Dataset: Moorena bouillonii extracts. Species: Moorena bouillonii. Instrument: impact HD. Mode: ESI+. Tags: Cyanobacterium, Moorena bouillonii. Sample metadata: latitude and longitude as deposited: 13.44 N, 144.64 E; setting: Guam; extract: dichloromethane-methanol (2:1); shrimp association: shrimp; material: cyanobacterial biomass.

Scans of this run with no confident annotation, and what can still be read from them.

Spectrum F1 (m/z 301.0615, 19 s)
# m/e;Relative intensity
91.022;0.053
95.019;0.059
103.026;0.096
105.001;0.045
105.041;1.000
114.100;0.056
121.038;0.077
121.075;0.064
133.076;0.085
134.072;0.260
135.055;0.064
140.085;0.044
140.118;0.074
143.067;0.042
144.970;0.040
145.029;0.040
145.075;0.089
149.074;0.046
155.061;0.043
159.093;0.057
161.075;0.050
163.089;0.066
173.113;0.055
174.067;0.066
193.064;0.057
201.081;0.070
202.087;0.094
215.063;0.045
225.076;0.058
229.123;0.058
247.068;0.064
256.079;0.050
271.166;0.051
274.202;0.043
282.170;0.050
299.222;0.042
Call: Low-mass fragments fit 134.072 C7H8N3+, 133.076 C8H9N2+. No formula scored well. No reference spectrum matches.

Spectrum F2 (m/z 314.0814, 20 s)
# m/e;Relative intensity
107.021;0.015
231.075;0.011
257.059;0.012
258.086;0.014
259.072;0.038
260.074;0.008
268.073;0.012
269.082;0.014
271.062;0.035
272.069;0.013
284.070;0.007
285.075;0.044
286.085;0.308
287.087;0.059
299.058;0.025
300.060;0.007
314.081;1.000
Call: Precursor loses CO to 286.085. Formula candidates: C12H16N3O5S+ (score 0.45, explains 46%). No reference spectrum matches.

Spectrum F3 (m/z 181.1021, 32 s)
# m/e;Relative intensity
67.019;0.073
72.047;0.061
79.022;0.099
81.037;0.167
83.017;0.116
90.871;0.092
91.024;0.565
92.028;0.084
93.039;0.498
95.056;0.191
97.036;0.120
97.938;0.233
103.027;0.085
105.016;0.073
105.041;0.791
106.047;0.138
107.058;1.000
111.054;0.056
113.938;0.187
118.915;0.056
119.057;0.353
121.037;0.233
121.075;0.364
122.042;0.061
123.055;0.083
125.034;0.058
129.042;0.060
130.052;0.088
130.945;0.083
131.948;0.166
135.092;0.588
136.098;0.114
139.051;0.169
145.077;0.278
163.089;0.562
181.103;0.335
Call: No formula scored well. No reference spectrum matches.

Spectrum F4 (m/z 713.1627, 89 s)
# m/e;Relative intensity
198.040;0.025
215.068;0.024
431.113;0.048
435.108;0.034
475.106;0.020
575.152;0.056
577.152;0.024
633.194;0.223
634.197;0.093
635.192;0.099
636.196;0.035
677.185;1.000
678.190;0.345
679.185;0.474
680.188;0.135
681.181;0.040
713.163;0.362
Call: Precursor loses HCl to 677.185, HPO3 to 633.194. No formula scored well. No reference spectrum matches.

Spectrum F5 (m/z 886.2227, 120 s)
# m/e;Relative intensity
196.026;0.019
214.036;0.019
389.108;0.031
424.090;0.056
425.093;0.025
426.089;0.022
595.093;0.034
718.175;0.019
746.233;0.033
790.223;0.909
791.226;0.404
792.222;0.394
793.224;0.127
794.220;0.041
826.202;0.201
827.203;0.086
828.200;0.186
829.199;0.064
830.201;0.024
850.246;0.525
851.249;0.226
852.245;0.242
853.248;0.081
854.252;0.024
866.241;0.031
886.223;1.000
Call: Precursor loses HCl to 850.246, C2H4O2 to 826.202. No formula scored well. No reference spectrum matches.

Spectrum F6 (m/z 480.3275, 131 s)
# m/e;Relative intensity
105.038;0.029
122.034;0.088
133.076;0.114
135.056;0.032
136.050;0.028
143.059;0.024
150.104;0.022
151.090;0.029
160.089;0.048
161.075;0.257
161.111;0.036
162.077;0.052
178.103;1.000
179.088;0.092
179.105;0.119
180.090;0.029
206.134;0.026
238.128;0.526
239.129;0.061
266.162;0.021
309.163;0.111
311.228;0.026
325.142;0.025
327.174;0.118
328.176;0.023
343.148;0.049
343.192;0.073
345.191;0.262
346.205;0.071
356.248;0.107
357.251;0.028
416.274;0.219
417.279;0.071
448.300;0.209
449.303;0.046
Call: Precursor loses CH4O to 448.300. Low-mass fragments fit 133.076 C8H9N2+. No formula scored well. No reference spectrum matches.

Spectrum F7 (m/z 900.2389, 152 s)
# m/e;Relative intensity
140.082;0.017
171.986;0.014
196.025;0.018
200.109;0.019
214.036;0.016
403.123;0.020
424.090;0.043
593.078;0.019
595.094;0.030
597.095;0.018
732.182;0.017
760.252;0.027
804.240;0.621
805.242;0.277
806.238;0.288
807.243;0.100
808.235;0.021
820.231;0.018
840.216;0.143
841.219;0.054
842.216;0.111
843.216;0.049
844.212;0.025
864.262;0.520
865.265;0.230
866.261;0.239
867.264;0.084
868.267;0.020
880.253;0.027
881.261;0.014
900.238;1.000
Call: Precursor loses HCl to 864.262, C2H4O2 to 840.216. No formula scored well. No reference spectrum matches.

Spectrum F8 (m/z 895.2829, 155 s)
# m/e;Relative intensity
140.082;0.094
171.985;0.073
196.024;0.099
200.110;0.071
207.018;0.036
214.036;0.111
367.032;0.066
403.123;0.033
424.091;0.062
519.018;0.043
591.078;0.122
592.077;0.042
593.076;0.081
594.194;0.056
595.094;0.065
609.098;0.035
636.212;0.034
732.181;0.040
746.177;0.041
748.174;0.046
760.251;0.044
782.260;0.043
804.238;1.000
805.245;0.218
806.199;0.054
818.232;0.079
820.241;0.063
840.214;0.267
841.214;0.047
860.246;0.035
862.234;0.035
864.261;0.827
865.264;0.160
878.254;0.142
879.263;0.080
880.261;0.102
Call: Precursor loses NH3 to 878.254. Low-mass fragments fit 140.082 C6H10N3O+. No formula scored well. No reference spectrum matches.

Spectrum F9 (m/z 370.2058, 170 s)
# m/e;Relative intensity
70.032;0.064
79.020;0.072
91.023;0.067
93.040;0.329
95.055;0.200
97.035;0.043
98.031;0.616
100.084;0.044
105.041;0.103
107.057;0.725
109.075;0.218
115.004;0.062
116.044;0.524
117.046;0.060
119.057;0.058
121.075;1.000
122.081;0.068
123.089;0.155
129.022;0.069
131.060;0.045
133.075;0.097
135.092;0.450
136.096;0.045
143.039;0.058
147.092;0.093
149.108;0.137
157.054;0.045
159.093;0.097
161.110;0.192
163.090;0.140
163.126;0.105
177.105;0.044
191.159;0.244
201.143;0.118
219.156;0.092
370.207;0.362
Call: Low-mass fragments fit 149.108 C9H13N2+, 147.092 C9H11N2+, 135.092 C8H11N2+. No formula scored well. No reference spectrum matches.

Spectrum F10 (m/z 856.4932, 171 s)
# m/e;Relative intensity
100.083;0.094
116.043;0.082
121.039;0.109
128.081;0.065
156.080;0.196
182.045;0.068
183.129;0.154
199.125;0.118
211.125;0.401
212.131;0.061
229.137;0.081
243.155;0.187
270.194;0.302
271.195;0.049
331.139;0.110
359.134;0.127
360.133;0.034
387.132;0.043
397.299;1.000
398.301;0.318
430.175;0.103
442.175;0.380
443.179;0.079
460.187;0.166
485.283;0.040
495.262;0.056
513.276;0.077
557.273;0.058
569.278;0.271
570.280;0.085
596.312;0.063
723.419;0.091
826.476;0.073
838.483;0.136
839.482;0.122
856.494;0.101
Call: Precursor loses H2O to 838.483. Low-mass fragments fit 156.080 C11H10N+. No formula scored well. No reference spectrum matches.

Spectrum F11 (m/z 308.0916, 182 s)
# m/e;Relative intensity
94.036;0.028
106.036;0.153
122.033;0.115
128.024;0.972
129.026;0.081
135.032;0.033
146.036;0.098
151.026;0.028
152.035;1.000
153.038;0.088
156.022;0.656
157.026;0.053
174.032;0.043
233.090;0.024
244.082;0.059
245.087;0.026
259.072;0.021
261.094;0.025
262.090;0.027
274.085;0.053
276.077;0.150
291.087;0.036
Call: No formula scored well. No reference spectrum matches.

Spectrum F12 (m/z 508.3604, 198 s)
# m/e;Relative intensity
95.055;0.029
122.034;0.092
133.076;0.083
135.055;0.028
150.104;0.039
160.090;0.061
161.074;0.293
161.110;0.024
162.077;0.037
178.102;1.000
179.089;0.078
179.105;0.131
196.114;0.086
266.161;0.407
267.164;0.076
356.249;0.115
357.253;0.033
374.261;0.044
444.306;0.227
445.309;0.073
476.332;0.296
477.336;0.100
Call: Precursor loses CH4O to 476.332. Low-mass fragments fit 133.076 C8H9N2+. No formula scored well. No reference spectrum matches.

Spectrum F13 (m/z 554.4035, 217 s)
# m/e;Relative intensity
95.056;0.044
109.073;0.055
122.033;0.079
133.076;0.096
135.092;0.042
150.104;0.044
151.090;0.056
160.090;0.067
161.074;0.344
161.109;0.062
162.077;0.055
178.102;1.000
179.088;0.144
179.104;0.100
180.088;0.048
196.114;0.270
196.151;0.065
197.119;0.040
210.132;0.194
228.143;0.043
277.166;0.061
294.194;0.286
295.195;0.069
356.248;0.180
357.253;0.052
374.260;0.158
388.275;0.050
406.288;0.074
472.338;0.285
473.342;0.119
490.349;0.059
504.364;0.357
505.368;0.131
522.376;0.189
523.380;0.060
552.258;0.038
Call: Precursor loses CH4O to 522.376. Low-mass fragments fit 133.076 C8H9N2+. No formula scored well. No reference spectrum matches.

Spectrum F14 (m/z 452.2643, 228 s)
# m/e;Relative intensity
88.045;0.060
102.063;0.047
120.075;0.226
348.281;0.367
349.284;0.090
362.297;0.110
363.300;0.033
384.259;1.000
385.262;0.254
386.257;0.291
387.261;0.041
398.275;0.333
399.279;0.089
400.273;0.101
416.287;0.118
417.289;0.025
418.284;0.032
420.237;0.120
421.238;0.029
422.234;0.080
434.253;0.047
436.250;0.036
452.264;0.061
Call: Precursor loses CH4O to 420.237, HCl to 416.287. No formula scored well. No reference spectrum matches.

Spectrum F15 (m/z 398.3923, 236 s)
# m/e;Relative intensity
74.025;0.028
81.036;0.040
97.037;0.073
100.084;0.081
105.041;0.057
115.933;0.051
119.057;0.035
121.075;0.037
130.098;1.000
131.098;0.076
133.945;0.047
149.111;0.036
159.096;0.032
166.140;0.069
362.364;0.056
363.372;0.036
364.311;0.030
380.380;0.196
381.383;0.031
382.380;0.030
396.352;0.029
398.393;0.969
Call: Precursor loses H2O to 380.380. Low-mass fragments fit 130.098 C5H12N3O+. No formula scored well. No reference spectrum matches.
